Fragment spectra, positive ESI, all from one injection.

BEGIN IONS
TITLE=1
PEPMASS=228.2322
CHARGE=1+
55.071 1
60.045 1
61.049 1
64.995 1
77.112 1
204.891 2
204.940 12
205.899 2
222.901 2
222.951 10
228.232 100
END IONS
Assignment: Reads as inorganic or metal-containing ion. Observed at 999 s.

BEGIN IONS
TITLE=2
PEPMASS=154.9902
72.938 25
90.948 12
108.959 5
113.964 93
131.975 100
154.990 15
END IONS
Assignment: Reads as inorganic or metal-containing ion. Observed at 1002 s.

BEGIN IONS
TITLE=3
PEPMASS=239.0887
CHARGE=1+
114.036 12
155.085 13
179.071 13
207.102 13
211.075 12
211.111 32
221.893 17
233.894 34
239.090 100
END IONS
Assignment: Best ion formula, uncertain: C10H16NaO5+. This ion alone may not settle the call. Observed at 1010 s.

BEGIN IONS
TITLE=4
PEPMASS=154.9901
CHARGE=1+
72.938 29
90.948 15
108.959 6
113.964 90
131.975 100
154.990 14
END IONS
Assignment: Reads as inorganic or metal-containing ion. Observed at 1009 s.

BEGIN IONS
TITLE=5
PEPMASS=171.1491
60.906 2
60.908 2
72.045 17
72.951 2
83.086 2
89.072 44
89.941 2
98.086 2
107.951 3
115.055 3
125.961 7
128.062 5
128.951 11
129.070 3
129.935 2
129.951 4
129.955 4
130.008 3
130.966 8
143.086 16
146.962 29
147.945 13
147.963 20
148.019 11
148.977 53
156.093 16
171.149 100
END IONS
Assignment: Best ion formula, uncertain: C9H19N2O+. Observed at 1005 s.

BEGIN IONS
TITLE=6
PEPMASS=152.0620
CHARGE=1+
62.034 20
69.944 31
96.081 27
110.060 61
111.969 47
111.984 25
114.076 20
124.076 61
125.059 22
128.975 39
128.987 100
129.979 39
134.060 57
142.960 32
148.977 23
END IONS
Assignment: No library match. Formula: undetermined. Observed at 1008 s.

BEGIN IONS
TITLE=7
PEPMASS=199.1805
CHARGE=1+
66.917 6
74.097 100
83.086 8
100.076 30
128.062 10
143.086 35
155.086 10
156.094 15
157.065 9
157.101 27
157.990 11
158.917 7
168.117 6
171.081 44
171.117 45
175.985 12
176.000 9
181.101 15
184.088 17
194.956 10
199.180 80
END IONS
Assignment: Ion C11H23N2O+, likely [M+H]+ of C11H22N2O; structure open. Observed at 1003 s.

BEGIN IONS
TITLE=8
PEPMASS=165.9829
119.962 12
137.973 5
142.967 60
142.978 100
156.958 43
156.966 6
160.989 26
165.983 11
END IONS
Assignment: Reads as inorganic or metal-containing ion. Observed at 1007 s.

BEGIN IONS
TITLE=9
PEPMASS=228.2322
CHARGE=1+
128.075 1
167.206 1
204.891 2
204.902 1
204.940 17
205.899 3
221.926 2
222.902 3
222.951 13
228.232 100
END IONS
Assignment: Reads as inorganic or metal-containing ion. Observed at 1006 s.

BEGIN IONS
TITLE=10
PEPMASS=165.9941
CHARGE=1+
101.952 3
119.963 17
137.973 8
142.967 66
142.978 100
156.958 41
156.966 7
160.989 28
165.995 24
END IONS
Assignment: Reads as inorganic or metal-containing ion. Observed at 1004 s.

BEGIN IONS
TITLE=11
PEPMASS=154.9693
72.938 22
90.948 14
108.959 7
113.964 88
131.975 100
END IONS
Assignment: Reads as inorganic or metal-containing ion. Observed at 1005 s.

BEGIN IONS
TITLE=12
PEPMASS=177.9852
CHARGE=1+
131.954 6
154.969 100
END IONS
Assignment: Reads as inorganic or metal-containing ion. Observed at 1007 s.

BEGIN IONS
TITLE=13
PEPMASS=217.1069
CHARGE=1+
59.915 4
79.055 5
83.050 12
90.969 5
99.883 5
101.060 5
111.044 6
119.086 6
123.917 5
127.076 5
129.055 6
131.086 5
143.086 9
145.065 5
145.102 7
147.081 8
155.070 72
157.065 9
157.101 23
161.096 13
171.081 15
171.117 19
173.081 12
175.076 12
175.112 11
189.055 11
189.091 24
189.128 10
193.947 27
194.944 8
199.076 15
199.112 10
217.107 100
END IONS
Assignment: Best ion formula, uncertain: C10H17O5+. Observed at 1009 s.

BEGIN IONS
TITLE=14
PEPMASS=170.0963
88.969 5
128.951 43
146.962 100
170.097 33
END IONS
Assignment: Best ion formula, uncertain: C12H12N+. Much of the strong signal is not assigned to this ion. Observed at 999 s.

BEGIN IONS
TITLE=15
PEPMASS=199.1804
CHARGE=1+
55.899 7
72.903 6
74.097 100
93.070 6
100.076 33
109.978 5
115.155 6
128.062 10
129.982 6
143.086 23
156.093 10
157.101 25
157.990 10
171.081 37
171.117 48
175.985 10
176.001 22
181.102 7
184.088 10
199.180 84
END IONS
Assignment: Ion C11H23N2O+, likely [M+H]+ of C11H22N2O; structure open. Observed at 1009 s.

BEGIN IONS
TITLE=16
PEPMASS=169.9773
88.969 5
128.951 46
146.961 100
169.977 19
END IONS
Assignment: Reads as inorganic or metal-containing ion. Observed at 1002 s.

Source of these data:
Listed for the study as a whole: Synechococcus, environmental samples
Acquired on: Orbitrap QExactive HF
Study design: Interlaboratory comparison of LC-MS/MS analysis of marine dissolved organic matter and algal extracts. Samples include algal extract, a marine DOM mixture, and their mixtures at different ratios, with blanks and QC.
Preparation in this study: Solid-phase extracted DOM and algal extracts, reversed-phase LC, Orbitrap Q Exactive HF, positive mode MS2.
Material: marine DOM
Project: DOM Interlab-LCMS 2021 - lab15
